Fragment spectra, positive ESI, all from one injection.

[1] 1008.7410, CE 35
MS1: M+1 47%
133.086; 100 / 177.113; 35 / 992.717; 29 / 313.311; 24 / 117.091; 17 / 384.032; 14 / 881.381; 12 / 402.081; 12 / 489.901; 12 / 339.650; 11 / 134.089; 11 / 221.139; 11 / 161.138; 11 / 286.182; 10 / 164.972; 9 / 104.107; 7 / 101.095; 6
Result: Small ions: 133.086 C6H13O3+, 117.091 C6H13O2+, 104.107 C5H14NO+. Eluted at 2.8 min.

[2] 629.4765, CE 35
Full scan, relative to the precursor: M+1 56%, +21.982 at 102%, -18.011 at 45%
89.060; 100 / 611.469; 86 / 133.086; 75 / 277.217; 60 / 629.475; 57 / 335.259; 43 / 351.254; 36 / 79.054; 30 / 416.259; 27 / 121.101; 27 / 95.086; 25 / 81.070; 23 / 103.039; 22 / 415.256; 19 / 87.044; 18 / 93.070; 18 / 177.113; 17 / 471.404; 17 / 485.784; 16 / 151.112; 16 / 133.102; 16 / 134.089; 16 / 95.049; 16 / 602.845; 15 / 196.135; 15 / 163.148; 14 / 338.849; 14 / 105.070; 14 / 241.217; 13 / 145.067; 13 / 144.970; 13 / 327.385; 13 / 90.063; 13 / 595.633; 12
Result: Small ions: 163.148 C12H19+, 151.112 C10H15O+, 133.102 C10H13+, 133.086 C6H13O3+, 105.070 C8H9+, 103.039 C4H7O3+, 95.086 C7H11+, 95.049 C6H7O+, 93.070 C7H9+, 89.060 C4H9O2+, 87.044 C4H7O2+, 81.070 C6H9+, 79.054 C6H7+. Eluted at 2.8 min.

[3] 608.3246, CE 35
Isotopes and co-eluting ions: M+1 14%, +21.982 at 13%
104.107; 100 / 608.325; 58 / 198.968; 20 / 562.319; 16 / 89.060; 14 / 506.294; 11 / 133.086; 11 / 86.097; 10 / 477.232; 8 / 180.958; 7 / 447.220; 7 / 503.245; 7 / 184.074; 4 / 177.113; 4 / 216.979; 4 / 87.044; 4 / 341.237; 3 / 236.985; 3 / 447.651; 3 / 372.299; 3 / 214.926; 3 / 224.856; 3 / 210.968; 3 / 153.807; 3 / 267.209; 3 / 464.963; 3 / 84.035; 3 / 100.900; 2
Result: Precursor loses CH2O2 to 562.319. Small ions: 133.086 C6H13O3+, 104.107 C5H14NO+, 89.060 C4H9O2+, 86.097 C5H12N+. Eluted at 2.8 min.

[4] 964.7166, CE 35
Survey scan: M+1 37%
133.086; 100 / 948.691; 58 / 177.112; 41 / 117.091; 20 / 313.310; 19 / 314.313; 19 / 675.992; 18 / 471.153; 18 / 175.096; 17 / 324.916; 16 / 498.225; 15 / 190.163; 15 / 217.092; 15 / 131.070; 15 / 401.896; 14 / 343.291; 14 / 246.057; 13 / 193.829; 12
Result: The ion is C48H102NO17+. This scan alone may not settle the call. Eluted at 2.8 min.

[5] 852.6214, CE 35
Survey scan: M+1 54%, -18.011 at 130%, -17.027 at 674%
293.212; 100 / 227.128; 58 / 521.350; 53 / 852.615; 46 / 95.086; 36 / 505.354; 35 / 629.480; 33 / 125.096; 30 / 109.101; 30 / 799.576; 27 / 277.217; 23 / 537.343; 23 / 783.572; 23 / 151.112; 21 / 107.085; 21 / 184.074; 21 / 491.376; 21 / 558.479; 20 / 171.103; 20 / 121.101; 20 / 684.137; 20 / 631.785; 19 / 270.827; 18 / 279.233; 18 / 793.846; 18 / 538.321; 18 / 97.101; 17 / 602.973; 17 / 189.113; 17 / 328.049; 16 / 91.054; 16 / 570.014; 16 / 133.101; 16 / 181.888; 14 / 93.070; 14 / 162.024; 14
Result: Small ions: 151.112 C10H15O+, 133.101 C10H13+, 125.096 C8H13O+, 109.101 C8H13+, 107.085 C8H11+, 97.101 C7H13+, 95.086 C7H11+, 93.070 C7H9+, 91.054 C7H7+. Eluted at 2.8 min.

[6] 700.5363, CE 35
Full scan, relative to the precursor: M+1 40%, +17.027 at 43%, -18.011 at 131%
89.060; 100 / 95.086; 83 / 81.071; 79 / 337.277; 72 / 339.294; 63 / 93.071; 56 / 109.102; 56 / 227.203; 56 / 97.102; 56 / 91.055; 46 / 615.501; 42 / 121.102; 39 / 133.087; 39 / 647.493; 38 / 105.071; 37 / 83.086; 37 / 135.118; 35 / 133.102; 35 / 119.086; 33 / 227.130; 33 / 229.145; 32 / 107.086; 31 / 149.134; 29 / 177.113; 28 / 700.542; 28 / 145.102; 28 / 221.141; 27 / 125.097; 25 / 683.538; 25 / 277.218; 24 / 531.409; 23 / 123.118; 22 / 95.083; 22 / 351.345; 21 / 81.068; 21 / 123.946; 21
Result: Small ions: 107.086 C8H11+, 105.071 C8H9+, 97.102 C7H13+, 93.071 C7H9+, 91.055 C7H7+, 89.060 C4H9O2+, 83.086 C6H11+, 81.071 C6H9+. Eluted at 2.8 min.

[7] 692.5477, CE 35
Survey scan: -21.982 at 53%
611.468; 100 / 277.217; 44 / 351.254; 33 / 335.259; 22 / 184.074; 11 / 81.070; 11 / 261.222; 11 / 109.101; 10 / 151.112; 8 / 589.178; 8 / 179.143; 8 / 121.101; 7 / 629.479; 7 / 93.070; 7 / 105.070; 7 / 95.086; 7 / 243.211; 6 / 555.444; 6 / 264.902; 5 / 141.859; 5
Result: Ion formula probably C41H74NO7+. Another ion of the same compound would help confirm this. Eluted at 2.8 min.
Peaks: m/z 81.070 C6H9+ | m/z 93.070 C7H9+ | m/z 95.086 C7H11+ | m/z 105.070 C8H9+ | m/z 109.101 C8H13+ | m/z 151.112 C10H15O+ | m/z 179.143 C12H19O+ | m/z 184.074 C9H12O4+• | m/z 243.211 C18H27+ | m/z 261.222 C18H29O+ | m/z 277.217 C18H29O2+ | m/z 335.259 C21H35O3+ | m/z 351.254 C21H35O4+ | m/z 611.468 C39H63O5+ (loss of C2H11NO2) | m/z 629.479 C39H65O6+ (loss of C2H9NO)

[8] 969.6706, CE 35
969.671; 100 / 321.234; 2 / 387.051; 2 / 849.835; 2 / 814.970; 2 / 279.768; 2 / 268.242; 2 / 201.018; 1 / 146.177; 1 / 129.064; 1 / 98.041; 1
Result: The ion is C48H98NaO17+. Another ion of the same compound would help confirm this. Eluted at 2.8 min.

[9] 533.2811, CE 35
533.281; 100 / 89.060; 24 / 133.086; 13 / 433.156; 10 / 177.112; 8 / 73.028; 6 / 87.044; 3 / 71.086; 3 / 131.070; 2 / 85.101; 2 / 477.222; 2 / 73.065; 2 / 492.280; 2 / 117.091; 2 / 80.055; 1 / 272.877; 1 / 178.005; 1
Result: Ion C35H37N2O3+, likely [M+H]+ of C35H36N2O3; structure open. This scan alone may not settle the call. The spectrum may be mixed. Eluted at 2.8 min.
Peaks: m/z 71.086 C5H11+ | m/z 73.028 C3H5O2+ | m/z 73.065 C4H9O+ | m/z 85.101 C6H13+ | m/z 87.044 C4H7O2+ | m/z 117.091 C6H13O2+ | m/z 131.070 C6H11O3+ | m/z 433.156 C28H21N2O3+ | m/z 533.281 C35H37N2O3+ (precursor)
Possible structures for C35H36N2O3 [M+H]+ (probability): 0.22 2-Anilino-3-methyl-6-(dibutylamino)fluoran, CCCCN(CCCC)c1ccc2c(c1)Oc1cc(C)c(Nc3ccccc3)cc1C21OC(=O)c2ccccc21 | 0.08 CCCCCCN(CC)c1ccc2c(c1)Oc1cc(C)c(Nc3ccccc3)cc1C21OC(=O)c2ccccc21 | 0.03 CCCCN(CCCC)c1ccc2c(c1)Oc1cc(Nc3ccccc3)c(C)cc1C21OC(=O)c2ccccc21 | 0.03 CCCCN(CCCC)c1ccc2c(c1)C1(OC(=O)c3ccccc31)c1cc(Nc3ccccc3)c(C)cc1O2 | 0.64 something else

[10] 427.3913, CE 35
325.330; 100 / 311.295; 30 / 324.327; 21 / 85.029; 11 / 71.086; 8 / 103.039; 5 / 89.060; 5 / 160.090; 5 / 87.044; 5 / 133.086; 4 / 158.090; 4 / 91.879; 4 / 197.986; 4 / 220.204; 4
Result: Ion formula probably C25H51N2O3+. This scan alone may not settle the call. Some main peaks are unassigned, so the spectrum may be mixed. Eluted at 2.8 min.

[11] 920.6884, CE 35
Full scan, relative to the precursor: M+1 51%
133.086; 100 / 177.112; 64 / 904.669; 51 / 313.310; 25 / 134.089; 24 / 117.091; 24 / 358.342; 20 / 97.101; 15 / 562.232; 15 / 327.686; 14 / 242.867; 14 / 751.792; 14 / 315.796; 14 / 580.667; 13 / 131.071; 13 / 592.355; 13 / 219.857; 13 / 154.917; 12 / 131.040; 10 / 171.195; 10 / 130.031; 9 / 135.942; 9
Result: Tentatively CCCCCCCCCCCCCCCCOCCOCCOCCOCCOCCOCCOCCOCCOCCOCCOCCOCCOCCOCCOCCO or a related isomer (C46H94O16, [M+NH4]+). This scan alone may not settle the call. Eluted at 2.8 min.
Peaks: m/z 97.101 C7H13+ | m/z 117.091 C6H13O2+ | m/z 131.071 C6H11O3+ | m/z 133.086 C6H13O3+ | m/z 177.112 C8H17O4+ | m/z 313.310 C20H41O2+ | m/z 592.355 C25H54NO14+
Possible structures for C46H94O16 [M+NH4]+ (probability): 0.30 CCCCCCCCCCCCCCCCOCCOCCOCCOCCOCCOCCOCCOCCOCCOCCOCCOCCOCCOCCOCCO | 0.70 something else

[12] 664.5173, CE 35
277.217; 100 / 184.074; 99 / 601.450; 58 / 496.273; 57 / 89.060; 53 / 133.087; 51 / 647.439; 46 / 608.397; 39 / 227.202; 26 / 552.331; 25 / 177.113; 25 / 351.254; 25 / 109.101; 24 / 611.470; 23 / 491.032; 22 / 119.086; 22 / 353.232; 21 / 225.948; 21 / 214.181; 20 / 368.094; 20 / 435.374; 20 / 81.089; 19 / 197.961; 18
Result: Small ions: 133.087 C6H13O3+, 119.086 C9H11+, 109.101 C8H13+, 89.060 C4H9O2+. Eluted at 2.9 min.

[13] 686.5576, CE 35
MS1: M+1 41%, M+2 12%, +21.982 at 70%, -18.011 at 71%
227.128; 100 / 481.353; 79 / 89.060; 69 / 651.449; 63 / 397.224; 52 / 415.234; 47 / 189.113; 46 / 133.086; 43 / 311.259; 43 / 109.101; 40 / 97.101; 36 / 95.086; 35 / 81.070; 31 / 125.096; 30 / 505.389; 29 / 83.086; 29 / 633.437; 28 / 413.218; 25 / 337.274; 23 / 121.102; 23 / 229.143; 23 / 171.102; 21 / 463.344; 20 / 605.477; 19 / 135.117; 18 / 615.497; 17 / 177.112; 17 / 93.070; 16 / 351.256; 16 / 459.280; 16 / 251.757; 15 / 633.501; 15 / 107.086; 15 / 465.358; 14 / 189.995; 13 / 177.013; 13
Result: Ion formula probably C39H76NO8+. Another ion of the same compound would help confirm this. Eluted at 2.9 min.
Peaks: m/z 81.070 C6H9+ | m/z 83.086 C6H11+ | m/z 93.070 C7H9+ | m/z 95.086 C7H11+ | m/z 97.101 C7H13+ | m/z 107.086 C8H11+ | m/z 109.101 C8H13+ | m/z 125.096 C8H13O+ | m/z 171.102 C9H15O3+ | m/z 189.113 C9H17O4+ | m/z 227.128 C12H19O4+ | m/z 229.143 C12H21O4+ | m/z 311.259 C19H35O3+ | m/z 337.274 C21H37O3+ | m/z 351.256 C24H33NO+• | m/z 605.477 C37H65O6+ (loss of C2H11NO2) | m/z 615.497 C39H67O5+ (loss of H9NO3)

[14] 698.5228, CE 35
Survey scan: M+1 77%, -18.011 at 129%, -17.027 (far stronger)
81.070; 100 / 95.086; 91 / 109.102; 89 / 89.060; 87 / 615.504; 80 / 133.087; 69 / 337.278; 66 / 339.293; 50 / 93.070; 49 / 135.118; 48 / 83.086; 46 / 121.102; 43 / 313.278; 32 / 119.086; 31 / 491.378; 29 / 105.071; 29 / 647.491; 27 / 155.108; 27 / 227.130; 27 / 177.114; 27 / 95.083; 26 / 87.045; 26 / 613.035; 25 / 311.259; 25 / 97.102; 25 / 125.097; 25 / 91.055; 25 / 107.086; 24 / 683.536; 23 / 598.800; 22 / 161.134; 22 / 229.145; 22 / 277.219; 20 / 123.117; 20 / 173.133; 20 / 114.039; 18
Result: Small ions: 173.133 C13H17+, 125.097 C8H13O+, 123.117 C9H15+, 109.102 C8H13+, 107.086 C8H11+, 105.071 C8H9+, 97.102 C7H13+, 93.070 C7H9+, 91.055 C7H7+, 89.060 C4H9O2+, 87.045 C4H7O2+, 83.086 C6H11+, 81.070 C6H9+. Eluted at 2.9 min.

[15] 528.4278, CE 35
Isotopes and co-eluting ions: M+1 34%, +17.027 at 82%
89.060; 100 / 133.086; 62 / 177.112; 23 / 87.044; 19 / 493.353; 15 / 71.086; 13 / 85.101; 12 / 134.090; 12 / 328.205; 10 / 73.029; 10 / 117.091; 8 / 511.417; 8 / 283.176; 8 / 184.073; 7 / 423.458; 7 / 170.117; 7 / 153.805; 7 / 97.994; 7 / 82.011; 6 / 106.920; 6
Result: Ion formula probably C30H58NO6+. Another ion of the same compound would help confirm this. Eluted at 2.9 min.
Peaks: m/z 71.086 C5H11+ | m/z 73.029 C3H5O2+ | m/z 85.101 C6H13+ | m/z 87.044 C4H7O2+ | m/z 117.091 C6H13O2+ | m/z 170.117 C9H16NO2+

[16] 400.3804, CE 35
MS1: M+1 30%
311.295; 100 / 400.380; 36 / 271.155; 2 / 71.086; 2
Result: Tentatively 2-hydroxyethyl-dimethyl-(2-octadecanoyloxyethyl)azanium, CCCCCCCCCCCCCCCCCC(=O)OCC[N+](C)(C)CCO or a related isomer (C24H50NO3, [M]+). Eluted at 2.9 min.
Peaks: m/z 311.295 C20H39O2+ (loss of C4H11NO) | m/z 400.380 C24H50NO3+ (precursor)
Possible structures for C24H50NO3 [M]+ (probability): 0.41 2-hydroxyethyl-dimethyl-(2-octadecanoyloxyethyl)azanium, CCCCCCCCCCCCCCCCCC(=O)OCC[N+](C)(C)CCO | 0.59 something else

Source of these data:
Organism or sample type: Homo sapiens
Acquired on: Obitrap ID-X Tribrid
Run details: method: reversed-phase C18, positive ESI, lipidomics; material: tibial bone; decomposition stage: Fresh; clinical group: deceased body donor; time: 2-10 days (fresh, pre-placement)
Project: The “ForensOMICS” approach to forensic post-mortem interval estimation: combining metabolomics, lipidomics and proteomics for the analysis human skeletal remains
